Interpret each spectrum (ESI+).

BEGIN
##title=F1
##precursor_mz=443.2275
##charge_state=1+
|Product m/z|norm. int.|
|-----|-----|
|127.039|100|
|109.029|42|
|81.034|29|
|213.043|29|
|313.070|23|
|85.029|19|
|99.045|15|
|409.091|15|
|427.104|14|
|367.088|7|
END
Tentative composition C22H35O9+. Confidence 0.80. Retention time: 185 s.
Fragment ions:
127.039 = C6H7O3+
109.029 = C6H5O2+
99.045 = C5H7O2+
85.029 = C4H5O2+
81.034 = C5H5O+

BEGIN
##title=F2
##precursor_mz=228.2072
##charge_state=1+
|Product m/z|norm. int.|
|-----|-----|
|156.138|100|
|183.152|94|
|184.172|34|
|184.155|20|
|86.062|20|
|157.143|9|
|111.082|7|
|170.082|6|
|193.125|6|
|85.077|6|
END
Tentative composition C12H26N3O+. A better scan would help confirm this. Retention time: 175 s.

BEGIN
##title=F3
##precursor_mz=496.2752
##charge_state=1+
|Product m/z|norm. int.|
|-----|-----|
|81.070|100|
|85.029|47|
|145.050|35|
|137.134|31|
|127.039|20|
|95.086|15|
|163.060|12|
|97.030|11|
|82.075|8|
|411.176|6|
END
[M+NH4]+ of C22H38O11; a weak lead is Jasminoside N, CC(C)=CCCC(C)=CCOC1OC(COC2OC(CO)C(O)C(O)C2O)C(O)C(O)C1O or something close to it. Class: Prenol lipids. Confidence 0.51. Retention time: 182 s.
Fragment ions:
163.060 = C6H11O5+
145.050 = C6H9O4+
127.039 = C6H7O3+
95.086 = C7H11+
85.029 = C4H5O2+
81.070 = C6H9+
Candidates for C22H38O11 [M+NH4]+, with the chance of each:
Jasminoside N, CC(C)=CCCC(C)=CCOC1OC(COC2OC(CO)C(O)C(O)C2O)C(O)C(O)C1O (12%)
C=CC(C)(CCC=C(C)C)OC1OC(CO)C(OC2OC(CO)C(O)C(O)C2O)C(O)C1O (9%)
CC(C)=CCCC(C)=CCOC1OC(CO)C(OC2OC(CO)C(O)C(O)C2O)C(O)C1O (6%)
C=CC(C)(CCC=C(C)C)OC1OC(COC2OC(CO)C(O)C(O)C2O)C(O)C(O)C1O (in silico) (3%)
none of these (70%)

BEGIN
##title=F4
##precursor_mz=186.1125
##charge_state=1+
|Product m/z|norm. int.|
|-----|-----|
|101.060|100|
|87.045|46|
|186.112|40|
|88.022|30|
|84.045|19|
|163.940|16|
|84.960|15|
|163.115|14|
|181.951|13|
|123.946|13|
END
Tentative composition C9H16NO3+. Confidence 0.78. Retention time: 191 s.
Fragment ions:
186.112 = C9H16NO3+ (precursor)
101.060 = C5H9O2+ (C4H7NO lost)
87.045 = C4H7O2+ (C5H9NO lost)
84.045 = C4H6NO+

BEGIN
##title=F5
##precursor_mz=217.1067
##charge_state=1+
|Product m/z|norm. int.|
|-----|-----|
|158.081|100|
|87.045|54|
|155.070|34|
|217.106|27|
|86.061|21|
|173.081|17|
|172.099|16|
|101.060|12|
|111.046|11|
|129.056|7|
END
Tentative composition C9H14N4NaO+. This spectrum alone may not be enough to confirm it. Retention time: 190 s.

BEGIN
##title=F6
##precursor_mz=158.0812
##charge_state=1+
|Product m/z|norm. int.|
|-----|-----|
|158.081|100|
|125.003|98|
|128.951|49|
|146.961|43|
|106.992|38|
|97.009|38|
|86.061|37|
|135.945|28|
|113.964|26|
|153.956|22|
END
Ion formula C7H12NO3+; adduct and structure open. This ion alone may not settle the call. Some main peaks are unassigned, so the spectrum may be mixed. Retention time: 181 s.

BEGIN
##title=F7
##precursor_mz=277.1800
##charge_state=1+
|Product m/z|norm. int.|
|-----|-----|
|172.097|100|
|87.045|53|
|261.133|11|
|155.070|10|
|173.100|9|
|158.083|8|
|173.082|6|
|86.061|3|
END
Small ions: 155.070 C8H11O3+, 87.045 C4H7O2+. No confident formula. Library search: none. Retention time: 157 s.

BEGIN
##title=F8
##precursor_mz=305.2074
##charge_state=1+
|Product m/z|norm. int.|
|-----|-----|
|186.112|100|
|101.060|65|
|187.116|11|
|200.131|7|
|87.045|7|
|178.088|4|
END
Small ions: 101.060 C5H9O2+. Candidate ion formulas, none certain: C14H29N2O5+ 0.29. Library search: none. Retention time: 180 s.

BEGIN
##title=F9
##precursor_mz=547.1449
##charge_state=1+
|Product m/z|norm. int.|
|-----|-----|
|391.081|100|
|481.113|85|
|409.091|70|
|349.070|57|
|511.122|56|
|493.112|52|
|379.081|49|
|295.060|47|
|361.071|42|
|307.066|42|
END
Ion formula C26H27O13+; adduct and structure open. Class: Flavonoids. Confidence 1.00. Retention time: 182 s.
Fragment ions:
511.122 = C26H23O11+ (2 H2O lost)
493.112 = C26H21O10+ (3 H2O lost)
481.113 = C25H21O10+ (CH6O3 lost)
409.091 = C22H17O8+
379.081 = C21H15O7+
349.070 = C20H13O6+
307.066 = C11H15O10+
295.060 = C17H11O5+

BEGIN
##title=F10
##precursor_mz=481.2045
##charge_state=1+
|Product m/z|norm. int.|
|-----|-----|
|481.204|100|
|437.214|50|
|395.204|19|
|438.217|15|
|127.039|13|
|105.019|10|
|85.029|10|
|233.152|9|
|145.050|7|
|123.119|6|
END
Likely formula C22H34O10 ([M+Na]+, ion C22H34NaO10+). Confidence 0.77. Retention time: 179 s.
Fragment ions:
481.204 = C22H34NaO10+ (precursor)
437.214 = C21H34NaO8+ (CO2 lost)
395.204 = C19H32NaO7+ (C3H2O3 lost)
233.152 = C13H22NaO2+
145.050 = C6H9O4+
127.039 = C6H7O3+
105.019 = C3H5O4+
85.029 = C4H5O2+

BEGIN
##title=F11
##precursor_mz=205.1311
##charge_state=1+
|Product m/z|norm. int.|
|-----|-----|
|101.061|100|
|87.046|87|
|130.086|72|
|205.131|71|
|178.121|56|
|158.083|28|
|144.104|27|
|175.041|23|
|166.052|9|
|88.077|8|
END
Ion formula C10H18N2NaO+; adduct and structure open. A better scan would help confirm this. Some main peaks are unassigned, so the spectrum may be mixed. Retention time: 177 s.

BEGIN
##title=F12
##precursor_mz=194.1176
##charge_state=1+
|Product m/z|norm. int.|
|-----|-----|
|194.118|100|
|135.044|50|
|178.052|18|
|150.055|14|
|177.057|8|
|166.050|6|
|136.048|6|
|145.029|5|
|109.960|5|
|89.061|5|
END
Ion formula C11H16NO2+; adduct and structure open. A better scan would help confirm this. Confidence 0.96. Retention time: 164 s.
Fragment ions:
194.118 = C11H16NO2+ (precursor)
150.055 = C8H8NO2+ (C3H8 lost)
135.044 = C8H7O2+ (C3H9N lost)

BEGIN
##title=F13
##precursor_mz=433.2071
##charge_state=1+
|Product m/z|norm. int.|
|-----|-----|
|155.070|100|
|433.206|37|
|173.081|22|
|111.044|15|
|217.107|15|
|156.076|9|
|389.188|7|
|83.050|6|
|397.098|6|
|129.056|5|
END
Likely formula C20H32O10 ([M+H]+, ion C20H33O10+). A better scan would help confirm this. Confidence 0.71. Retention time: 186 s.
Fragment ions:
433.206 = C20H33O10+ (precursor)
217.107 = C10H17O5+
173.081 = C8H13O4+
155.070 = C8H11O3+
111.044 = C6H7O2+
Candidates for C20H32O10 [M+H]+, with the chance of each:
1,4,7,14,17,20-hexaoxacyclohexacosane-8,13,21,26-tetrone, O=C1CCCCC(=O)OCCOCCOC(=O)CCCCC(=O)OCCOCCO1 (21%)
none of these (79%)

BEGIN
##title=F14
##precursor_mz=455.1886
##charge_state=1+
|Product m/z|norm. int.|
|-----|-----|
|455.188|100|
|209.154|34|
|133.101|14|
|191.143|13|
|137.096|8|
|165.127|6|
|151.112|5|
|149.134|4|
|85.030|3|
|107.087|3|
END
Tentatively 1,4,7,14,17,20-hexaoxacyclohexacosane-8,13,21,26-tetrone, O=C1CCCCC(=O)OCCOCCOC(=O)CCCCC(=O)OCCOCCO1 (C20H32O10, [M+Na]+). Class: Carboxylic acids and derivatives. This ion alone may not settle the call. Confidence 0.68. Retention time: 173 s.
Fragment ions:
455.188 = C20H32NaO10+ (precursor)
209.154 = C13H21O2+
191.143 = C13H19O+
165.127 = C11H17O+
151.112 = C10H15O+
137.096 = C9H13O+
133.101 = C10H13+

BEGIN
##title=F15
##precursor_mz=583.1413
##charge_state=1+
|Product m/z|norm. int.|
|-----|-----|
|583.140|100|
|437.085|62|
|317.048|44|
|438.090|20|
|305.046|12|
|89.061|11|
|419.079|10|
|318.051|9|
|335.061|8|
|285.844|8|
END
Likely Apimaysin, CC1OC(c2c(O)cc3oc(-c4ccc(O)cc4)cc(=O)c3c2O)C(OC2OC(C)C(O)C(O)C2O)C(O)C1=O or a close isomer (C27H28O13, [M+Na]+). Confidence 0.79. Retention time: 187 s.
Fragment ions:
583.140 = C27H28NaO13+ (precursor)
437.085 = C21H18NaO9+
419.079 = C14H20NaO13+
335.061 = C12H15O11+
317.048 = C10H14NaO10+
Candidates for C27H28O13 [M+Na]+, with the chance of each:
Apimaysin, CC1OC(c2c(O)cc3oc(-c4ccc(O)cc4)cc(=O)c3c2O)C(OC2OC(C)C(O)C(O)C2O)C(O)C1=O (34%)
CC1OC(c2c(O)cc(O)c3c(=O)cc(-c4ccc(O)cc4)oc23)C(OC2OC(C)C(O)C(O)C2O)C(O)C1=O (in silico) (4%)
none of these (62%)

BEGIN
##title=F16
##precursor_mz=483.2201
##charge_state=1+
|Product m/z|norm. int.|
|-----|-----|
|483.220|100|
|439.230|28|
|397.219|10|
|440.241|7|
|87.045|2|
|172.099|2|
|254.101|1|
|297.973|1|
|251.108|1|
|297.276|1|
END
Tentative composition C22H36NaO10+. Confidence 0.58. Retention time: 184 s.
Fragment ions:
483.220 = C22H36NaO10+ (precursor)
439.230 = C21H36NaO8+ (CO2 lost)
397.219 = C19H34NaO7+ (C3H2O3 lost)
251.108 = C17H15O2+

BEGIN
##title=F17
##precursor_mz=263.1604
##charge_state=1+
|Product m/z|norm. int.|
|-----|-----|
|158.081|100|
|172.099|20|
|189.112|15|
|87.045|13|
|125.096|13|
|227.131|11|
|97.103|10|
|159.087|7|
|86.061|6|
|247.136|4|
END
Tentative composition C11H23N2O5+. A better scan would help confirm this. Confidence 0.78. Retention time: 160 s.
Fragment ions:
189.112 = C9H17O4+ (C2H6N2O lost)
172.099 = C11H12N2+•
158.081 = C7H12NO3+
125.096 = C8H13O+
87.045 = C4H7O2+

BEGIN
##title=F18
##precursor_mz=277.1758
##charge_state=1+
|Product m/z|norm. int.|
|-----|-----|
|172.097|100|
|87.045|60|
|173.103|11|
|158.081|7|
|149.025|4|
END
Tentative composition C12H25N2O5+. Confidence 0.90. Retention time: 176 s.
Fragment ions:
172.097 = C8H14NO3+
158.081 = C7H12NO3+
87.045 = C4H7O2+

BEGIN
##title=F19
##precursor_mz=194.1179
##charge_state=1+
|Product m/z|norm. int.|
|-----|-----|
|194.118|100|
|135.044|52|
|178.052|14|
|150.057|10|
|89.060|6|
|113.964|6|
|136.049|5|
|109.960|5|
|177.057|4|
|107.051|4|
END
Ion formula C11H16NO2+; adduct and structure open. A better scan would help confirm this. Confidence 0.96. Retention time: 189 s.
Fragment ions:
194.118 = C11H16NO2+ (precursor)
135.044 = C8H7O2+ (C3H9N lost)

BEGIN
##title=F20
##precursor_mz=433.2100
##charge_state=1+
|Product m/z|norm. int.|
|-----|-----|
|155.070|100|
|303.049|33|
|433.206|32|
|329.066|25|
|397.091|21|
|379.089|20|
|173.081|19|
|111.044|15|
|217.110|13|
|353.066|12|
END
Small ions: 155.070 C8H11O3+, 111.044 C6H7O2+. No confident formula. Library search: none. Retention time: 161 s.

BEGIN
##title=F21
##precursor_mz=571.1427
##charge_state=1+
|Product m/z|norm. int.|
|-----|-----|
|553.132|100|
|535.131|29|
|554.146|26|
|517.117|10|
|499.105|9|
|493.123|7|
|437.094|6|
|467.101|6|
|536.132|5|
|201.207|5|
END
Likely formula C26H28O13 ([M+Na]+, ion C26H28NaO13+). Confidence 0.82. Retention time: 159 s.
Fragment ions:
553.132 = C26H26NaO12+ (H2O lost)
Candidates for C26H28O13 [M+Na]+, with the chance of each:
Chrysin 6-C-glucoside 8-C-arabinoside, O=c1cc(-c2ccccc2)oc2c(C3OCC(O)C(O)C3O)c(O)c(C3OC(CO)C(O)C(O)C3O)c(O)c12 (5%)
Chrysin 6-C-arabinoside 8-C-glucoside, O=c1cc(-c2ccccc2)oc2c(C3OC(CO)C(O)C(O)C3O)c(O)c(C3OCC(O)C(O)C3O)c(O)c12 (4%)
O=c1cc(-c2ccccc2)oc2c(C3OC(CO)C(O)C(O)C3O)c(O)c(C3OC(CO)C(O)C3O)c(O)c12 (3%)
none of these (88%)

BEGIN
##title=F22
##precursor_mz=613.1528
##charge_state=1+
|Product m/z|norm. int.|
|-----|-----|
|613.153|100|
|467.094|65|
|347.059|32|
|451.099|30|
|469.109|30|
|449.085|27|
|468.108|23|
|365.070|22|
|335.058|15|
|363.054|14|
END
[M+Na]+ of C28H30O14; a weak lead is COc1ccc(-c2cc(=O)c3c(O)c(C4OC(C)C(O)C(=O)C4OC4OC(C)C(O)C(O)C4O)c(O)cc3o2)cc1O or something close to it. Confidence 0.51. Retention time: 190 s.
Fragment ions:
613.153 = C28H30NaO14+ (precursor)
469.109 = C22H22NaO10+
467.094 = C22H20NaO10+
451.099 = C22H20NaO9+
449.085 = C22H18NaO9+
363.054 = C11H16NaO12+
347.059 = C11H16NaO11+
335.058 = C10H16NaO11+

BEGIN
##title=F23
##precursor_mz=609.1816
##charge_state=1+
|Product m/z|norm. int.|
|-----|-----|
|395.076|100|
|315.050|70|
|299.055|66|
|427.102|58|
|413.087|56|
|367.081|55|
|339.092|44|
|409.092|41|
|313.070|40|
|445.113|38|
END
Ion formula C28H33O15+; adduct and structure open. Class: Flavonoids. Confidence 0.99. Retention time: 179 s.
Fragment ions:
445.113 = C22H21O10+
427.102 = C22H19O9+
413.087 = C21H17O9+
367.081 = C20H15O7+
339.092 = C12H19O11+
315.050 = C16H11O7+
313.070 = C17H13O6+
299.055 = C16H11O6+

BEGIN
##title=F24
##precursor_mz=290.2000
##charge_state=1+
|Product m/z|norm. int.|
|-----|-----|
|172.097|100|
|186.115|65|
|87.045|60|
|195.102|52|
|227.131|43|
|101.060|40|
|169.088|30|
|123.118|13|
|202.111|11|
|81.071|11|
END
Small ions: 87.045 C4H7O2+. No confident formula. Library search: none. Retention time: 173 s.

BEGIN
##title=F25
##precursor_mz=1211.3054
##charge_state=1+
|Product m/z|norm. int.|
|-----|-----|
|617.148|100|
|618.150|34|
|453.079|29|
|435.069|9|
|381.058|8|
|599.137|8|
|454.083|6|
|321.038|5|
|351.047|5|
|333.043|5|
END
Ion formula C54H60NaO30+; adduct and structure open. Some main peaks are unassigned, so the spectrum may be mixed. Retention time: 167 s.

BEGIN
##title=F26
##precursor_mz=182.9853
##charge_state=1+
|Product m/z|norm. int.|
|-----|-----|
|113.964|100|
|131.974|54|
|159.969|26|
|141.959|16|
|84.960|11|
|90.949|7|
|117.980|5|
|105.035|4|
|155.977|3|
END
Likely inorganic or metal-containing ion. Confidence 0.80. Retention time: 189 s.

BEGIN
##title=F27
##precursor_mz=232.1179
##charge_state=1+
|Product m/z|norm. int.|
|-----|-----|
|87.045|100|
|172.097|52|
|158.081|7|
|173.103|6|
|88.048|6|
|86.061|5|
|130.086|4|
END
Tentatively 2-[acetyl(2-acetyloxyethyl)amino]ethyl acetate, CC(=O)OCCN(CCOC(C)=O)C(C)=O (C10H17NO5, [M+H]+). Class: Carboxylic acids and derivatives. Confidence 0.52. Retention time: 182 s.
Fragment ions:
172.097 = C8H14NO3+ (C2H4O2 lost)
158.081 = C7H12NO3+ (C3H6O2 lost)
87.045 = C4H7O2+
86.061 = C4H8NO+
Candidates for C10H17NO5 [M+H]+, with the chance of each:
2-[acetyl(2-acetyloxyethyl)amino]ethyl acetate, CC(=O)OCCN(CCOC(C)=O)C(C)=O (52%)
none of these (48%)

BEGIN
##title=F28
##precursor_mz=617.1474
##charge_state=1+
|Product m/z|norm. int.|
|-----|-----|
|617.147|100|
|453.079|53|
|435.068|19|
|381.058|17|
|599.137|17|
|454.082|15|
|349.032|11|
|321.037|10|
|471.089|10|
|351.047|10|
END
Likely 2''-O-rhamnosylisoorietin, CC1OC(OC2C(c3c(O)cc4oc(-c5ccc(O)c(O)c5)cc(=O)c4c3O)OC(CO)C(O)C2O)C(O)C(O)C1O or a close isomer (C27H30O15, [M+Na]+). Confidence 0.85. Retention time: 169 s.
Fragment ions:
617.147 = C27H30NaO15+ (precursor)
599.137 = C27H28NaO14+ (H2O lost)
471.089 = C21H20NaO11+
453.079 = C21H18NaO10+
435.068 = C21H16NaO9+
381.058 = C18H14NaO8+
351.047 = C17H12NaO7+
349.032 = C17H10NaO7+
321.037 = C16H10NaO6+
Candidates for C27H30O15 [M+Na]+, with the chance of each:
2''-O-rhamnosylisoorietin, CC1OC(OC2C(c3c(O)cc4oc(-c5ccc(O)c(O)c5)cc(=O)c4c3O)OC(CO)C(O)C2O)C(O)C(O)C1O (33%)
Orientin 2''-O-rhamnoside, CC1OC(OC2C(c3c(O)cc(O)c4c(=O)cc(-c5ccc(O)c(O)c5)oc34)OC(CO)C(O)C2O)C(O)C(O)C1O (4%)
none of these (63%)

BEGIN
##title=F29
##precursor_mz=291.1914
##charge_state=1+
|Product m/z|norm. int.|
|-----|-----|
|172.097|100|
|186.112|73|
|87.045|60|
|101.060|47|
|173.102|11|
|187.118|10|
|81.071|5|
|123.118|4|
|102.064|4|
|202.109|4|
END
Small ions: 101.060 C5H9O2+, 87.045 C4H7O2+. Candidate ion formulas, none certain: C13H27N2O5+ 0.46. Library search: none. Retention time: 194 s.

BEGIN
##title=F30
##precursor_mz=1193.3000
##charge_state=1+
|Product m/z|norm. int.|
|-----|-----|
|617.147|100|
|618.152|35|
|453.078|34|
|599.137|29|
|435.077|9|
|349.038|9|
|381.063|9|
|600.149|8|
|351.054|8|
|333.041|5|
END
Tentative composition C54H58NaO29+. This ion alone may not settle the call. Some main peaks are unassigned, so the spectrum may be mixed. Retention time: 170 s.

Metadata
Species: Zea mays
MS platform: Q-Exactive
Sample metadata: health: infected; method: Q-Exactive LC-MS/MS
Project: 3D-Maize I
Accession: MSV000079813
